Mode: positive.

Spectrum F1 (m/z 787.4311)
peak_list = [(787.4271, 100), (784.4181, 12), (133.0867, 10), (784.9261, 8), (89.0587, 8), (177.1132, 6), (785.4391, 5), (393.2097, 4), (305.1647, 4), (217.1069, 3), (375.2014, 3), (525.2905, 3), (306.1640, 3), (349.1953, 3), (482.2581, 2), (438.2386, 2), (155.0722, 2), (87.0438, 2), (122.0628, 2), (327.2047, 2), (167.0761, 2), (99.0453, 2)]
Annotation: Small ions: 89.0587 C4H9O2+, 87.0438 C4H7O2+. Often a marker: 89.0587 (polyethylene glycol unit); isomers are possible. Formula: undetermined. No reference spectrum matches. RT = 4.1 min

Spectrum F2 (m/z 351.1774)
peak_list = [(293.1369, 100, "C14H22NaO5+ (C3H6O lost)"), (235.0948, 89, "C11H16NaO4+"), (351.1774, 63, "C17H28NaO6+ (precursor)"), (179.0679, 22, "C8H12NaO3+"), (237.1094, 21), (349.1972, 18), (294.1373, 16), (123.0427, 15), (181.0846, 15, "C8H14NaO3+"), (193.0844, 13, "C9H14NaO3+"), (349.1680, 12), (223.0945, 12, "C10H16NaO4+"), (235.1302, 10, "C12H20NaO3+"), (293.1730, 9, "C15H26NaO4+ (C2H2O2 lost)"), (80.9490, 9), (177.0892, 9, "C9H14NaO2+"), (209.0788, 9, "C9H14NaO4+"), (295.1503, 9, "C14H24NaO5+ (C3H4O lost)"), (132.9880, 8), (291.1589, 8, "C15H24NaO4+ (C2H4O2 lost)"), (291.1228, 8, "C14H20NaO5+ (C3H8O lost)"), (221.1146, 6, "C11H18NaO3+"), (236.0962, 6), (251.1239, 6), (233.1141, 6, "C12H18NaO3+"), (179.1046, 6, "C9H16NaO2+"), (295.1178, 6, "C13H20NaO6+ (C4H8 lost)"), (163.0761, 5, "C10H11O2+")]
Annotation: C17H28NaO6+; most likely C17H28O6 as [M+Na]+. No structure assigned. RT = 11.1 min

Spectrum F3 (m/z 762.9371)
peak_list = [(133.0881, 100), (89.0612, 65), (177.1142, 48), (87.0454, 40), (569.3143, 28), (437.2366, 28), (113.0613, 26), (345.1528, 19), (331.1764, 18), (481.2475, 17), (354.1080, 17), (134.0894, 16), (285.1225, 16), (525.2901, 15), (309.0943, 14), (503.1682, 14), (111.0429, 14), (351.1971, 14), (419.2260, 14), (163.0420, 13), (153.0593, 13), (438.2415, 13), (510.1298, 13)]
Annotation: Small ions: 89.0612 C4H9O2+, 87.0454 C4H7O2+. Often a marker: 89.0612 (polyethylene glycol unit); isomers are possible. Formula: undetermined. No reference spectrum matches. RT = 4.1 min

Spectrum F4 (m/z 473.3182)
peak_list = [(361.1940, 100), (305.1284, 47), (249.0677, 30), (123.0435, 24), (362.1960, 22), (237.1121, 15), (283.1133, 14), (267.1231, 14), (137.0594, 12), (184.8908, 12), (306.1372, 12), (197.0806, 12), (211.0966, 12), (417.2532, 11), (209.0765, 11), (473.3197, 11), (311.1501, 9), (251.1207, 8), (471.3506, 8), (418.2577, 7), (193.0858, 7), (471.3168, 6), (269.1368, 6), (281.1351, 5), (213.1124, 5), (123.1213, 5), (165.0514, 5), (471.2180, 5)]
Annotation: The ion is C29H46O3P+. This scan alone may not settle the call. RT = 9.1 min

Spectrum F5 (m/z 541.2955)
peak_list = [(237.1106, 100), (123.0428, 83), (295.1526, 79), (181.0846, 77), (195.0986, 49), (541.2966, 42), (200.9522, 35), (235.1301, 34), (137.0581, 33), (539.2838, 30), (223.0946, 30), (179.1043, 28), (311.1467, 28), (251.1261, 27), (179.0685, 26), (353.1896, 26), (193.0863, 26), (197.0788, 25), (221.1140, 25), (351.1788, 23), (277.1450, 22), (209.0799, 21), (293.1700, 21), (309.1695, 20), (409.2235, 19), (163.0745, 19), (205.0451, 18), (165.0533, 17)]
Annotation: Ranked ion formulas (unconfirmed): C27H45N2O7S+ (100% of fragment height). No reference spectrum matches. RT = 12.0 min

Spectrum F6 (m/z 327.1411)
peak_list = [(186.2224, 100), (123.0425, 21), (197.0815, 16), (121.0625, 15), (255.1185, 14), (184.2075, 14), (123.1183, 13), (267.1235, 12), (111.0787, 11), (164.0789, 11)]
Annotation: Neutral losses: C2H4O2 to 267.1235. Small ions: 123.1183 C9H15+. Formula: undetermined. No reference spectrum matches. RT = 7.5 min

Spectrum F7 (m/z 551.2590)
peak_list = [(551.2651, 100, "C30H40NaO8+ (precursor)"), (523.2709, 22, "C29H40NaO7+ (CO lost)"), (521.2556, 17, "C29H38NaO7+ (CH2O lost)"), (522.2674, 6), (524.2766, 5), (195.1010, 5), (520.2466, 4), (525.2735, 4), (493.2583, 3), (533.2536, 3, "C30H38NaO7+ (H2O lost)"), (526.2896, 3), (507.2437, 3), (535.2639, 3), (193.0849, 3, "C9H14NaO3+"), (495.2681, 2), (496.2812, 2), (365.1591, 2), (237.1105, 2), (548.2986, 2), (548.8083, 2), (435.2509, 2), (271.1175, 2), (363.1796, 2), (137.0565, 2), (508.2339, 2), (251.1265, 2, "C12H20NaO4+"), (463.2098, 2), (197.0799, 2)]
Annotation: Best ion formula, uncertain: C30H40NaO8+. This scan alone may not settle the call. RT = 6.8 min

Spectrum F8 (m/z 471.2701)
peak_list = [(299.2597, 100, "C18H35O3+"), (300.2621, 31), (98.9843, 14, "H4O4P+"), (155.0113, 13, "C3H8O5P+"), (173.0214, 9, "C3H10O6P+"), (209.0782, 9), (95.0878, 8, "C7H11+"), (123.0415, 8), (297.2470, 7, "C18H33O3+"), (173.1371, 6), (189.1653, 6, "C14H21+"), (469.2591, 6), (195.0989, 6), (283.1195, 6), (123.0799, 5, "C8H11O+"), (119.0849, 5, "C9H11+"), (157.0196, 5), (135.1174, 5, "C10H15+"), (251.1226, 5), (83.0908, 5), (203.1814, 5, "C15H23+"), (237.1135, 5), (197.1311, 4, "C8H22O3P+"), (296.2602, 4), (121.0995, 4), (201.1677, 4), (423.3284, 4), (219.1385, 4)]
Annotation: Likely the lipid LPG 15:0 (C21H43O9P, [M+H]+). RT = 6.2 min

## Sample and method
Species: Rhinoceros unicornis
Mass spectrometer: maXis
Study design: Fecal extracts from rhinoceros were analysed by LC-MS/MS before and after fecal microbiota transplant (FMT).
Sample metadata: extract: methanol; material: feces; method: maXis C18 UHPLC positive
Study: SD Zoo - Rhino FMT - Maxis
Repository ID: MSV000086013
